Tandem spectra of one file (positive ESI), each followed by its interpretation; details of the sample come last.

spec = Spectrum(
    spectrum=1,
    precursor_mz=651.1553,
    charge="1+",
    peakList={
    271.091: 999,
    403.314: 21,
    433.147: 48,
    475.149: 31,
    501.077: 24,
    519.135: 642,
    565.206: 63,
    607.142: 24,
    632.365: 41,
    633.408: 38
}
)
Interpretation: Tentative formulas, best first: C21H37N2O17P2+, score 0.39. Retention time: 89.0 min. Energy setting: 35.

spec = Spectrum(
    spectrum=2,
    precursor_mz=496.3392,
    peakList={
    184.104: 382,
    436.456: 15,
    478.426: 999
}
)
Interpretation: Best ion formula, uncertain: C24H51NO7P+. A better scan would help confirm this. Much of the strong signal is not assigned to this ion. Retention time: 89.2 min. Energy setting: 35.

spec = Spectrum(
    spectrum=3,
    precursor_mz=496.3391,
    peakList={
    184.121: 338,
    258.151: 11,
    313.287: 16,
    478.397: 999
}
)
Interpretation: Best ion formula, uncertain: C24H51NO7P+. A better scan would help confirm this. Much of the strong signal is not assigned to this ion. Retention time: 89.5 min. Energy setting: 35.

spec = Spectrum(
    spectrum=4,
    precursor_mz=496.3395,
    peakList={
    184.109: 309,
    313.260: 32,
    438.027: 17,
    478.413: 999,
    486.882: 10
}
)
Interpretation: Best ion formula, uncertain: C24H51NO7P+. A better scan would help confirm this. Much of the strong signal is not assigned to this ion. Retention time: 89.9 min. Energy setting: 35.

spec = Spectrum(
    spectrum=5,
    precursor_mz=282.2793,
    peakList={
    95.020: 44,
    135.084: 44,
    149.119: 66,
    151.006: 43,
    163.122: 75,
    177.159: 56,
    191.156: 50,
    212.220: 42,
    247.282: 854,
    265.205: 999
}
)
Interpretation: Best ion formula, uncertain: C18H36NO+. Much of the strong signal is not assigned to this ion. Retention time: 89.9 min. Energy setting: 35.

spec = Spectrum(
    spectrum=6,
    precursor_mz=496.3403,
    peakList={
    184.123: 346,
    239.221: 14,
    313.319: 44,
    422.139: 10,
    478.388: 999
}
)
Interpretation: Best ion formula, uncertain: C24H51NO7P+. A better scan would help confirm this. Much of the strong signal is not assigned to this ion. Retention time: 90.0 min. Energy setting: 35.

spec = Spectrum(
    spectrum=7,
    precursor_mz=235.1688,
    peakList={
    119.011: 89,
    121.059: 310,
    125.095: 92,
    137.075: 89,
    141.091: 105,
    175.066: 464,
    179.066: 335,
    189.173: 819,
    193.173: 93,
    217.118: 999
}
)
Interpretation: Best ion formula, uncertain: C15H23O2+. This spectrum alone may not be enough to confirm it. Much of the strong signal is not assigned to this ion. Retention time: 90.2 min. Energy setting: 35.

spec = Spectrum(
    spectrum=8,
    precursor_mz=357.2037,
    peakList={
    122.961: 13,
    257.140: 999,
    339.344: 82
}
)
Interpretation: Best ion formula, uncertain: C20H30NaO4+. This ion alone may not settle the call. Much of the strong signal is not assigned to this ion. Retention time: 90.4 min. Energy setting: 35.

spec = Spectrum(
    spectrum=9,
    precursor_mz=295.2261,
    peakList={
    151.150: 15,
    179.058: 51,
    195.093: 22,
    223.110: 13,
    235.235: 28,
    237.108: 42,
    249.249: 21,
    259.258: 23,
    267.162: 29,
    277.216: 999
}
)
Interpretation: Best ion formula, uncertain: C18H31O3+. Estimated probability 0.89. Retention time: 90.5 min. Energy setting: 35.
Annotated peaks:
- 277.216: C18H29O2+

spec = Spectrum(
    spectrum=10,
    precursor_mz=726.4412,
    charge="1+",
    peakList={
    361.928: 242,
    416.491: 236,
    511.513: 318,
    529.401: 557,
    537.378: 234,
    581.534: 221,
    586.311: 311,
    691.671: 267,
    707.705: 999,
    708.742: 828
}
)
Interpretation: Best ion formula, uncertain: C38H64NO12+. This ion alone may not settle the call. Much of the strong signal is not assigned to this ion. Retention time: 90.6 min. Energy setting: 35.

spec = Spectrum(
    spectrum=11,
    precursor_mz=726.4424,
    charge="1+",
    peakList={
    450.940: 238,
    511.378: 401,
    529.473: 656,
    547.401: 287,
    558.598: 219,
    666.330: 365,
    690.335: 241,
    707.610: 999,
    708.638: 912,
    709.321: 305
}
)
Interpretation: Best ion formula, uncertain: C38H64NO12+. This ion alone may not settle the call. Much of the strong signal is not assigned to this ion. Retention time: 90.7 min. Energy setting: 35.

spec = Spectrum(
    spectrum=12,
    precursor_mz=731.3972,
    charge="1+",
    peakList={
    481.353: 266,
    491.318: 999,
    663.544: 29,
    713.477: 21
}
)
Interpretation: Best ion formula, uncertain: C38H60NaO12+. Estimated probability 0.73. Retention time: 90.7 min. Energy setting: 35.
Annotated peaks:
- 491.318: C23H48NaO9+
- 481.353: C28H49O6+

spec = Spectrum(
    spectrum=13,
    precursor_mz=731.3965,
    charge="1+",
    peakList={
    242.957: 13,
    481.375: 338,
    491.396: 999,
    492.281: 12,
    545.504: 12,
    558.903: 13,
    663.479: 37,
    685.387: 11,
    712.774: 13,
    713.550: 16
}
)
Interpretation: Best ion formula, uncertain: C38H60NaO12+. A better scan would help confirm this. Estimated probability 0.72. Retention time: 90.8 min. Energy setting: 35.
Annotated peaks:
- 491.396: C27H55O7+
- 481.375: C25H53O8+

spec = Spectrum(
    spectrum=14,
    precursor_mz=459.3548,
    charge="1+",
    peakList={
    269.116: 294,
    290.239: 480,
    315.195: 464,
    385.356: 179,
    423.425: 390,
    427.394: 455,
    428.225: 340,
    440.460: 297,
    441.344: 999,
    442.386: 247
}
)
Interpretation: Losses from the precursor: H2O to 441.344, C2H2O3 to 385.356. Retention time: 90.9 min. Energy setting: 35.

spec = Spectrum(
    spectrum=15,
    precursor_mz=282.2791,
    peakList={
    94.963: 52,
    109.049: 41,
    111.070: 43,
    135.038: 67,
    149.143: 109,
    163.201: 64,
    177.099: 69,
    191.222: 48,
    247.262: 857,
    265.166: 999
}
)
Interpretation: Best ion formula, uncertain: C18H36NO+. Much of the strong signal is not assigned to this ion. Retention time: 90.9 min. Energy setting: 35.

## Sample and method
Listed for the study as a whole: Petroselinum crispum, blank sample
Instrument: LTQ-FT (Thermo Fisher Scientific)
Run details: organism: Petroselinum crispum; tissue: shoot; treatment: cultivation shelf grown, 15N labeled
Study: LC-MS analysis of parsley
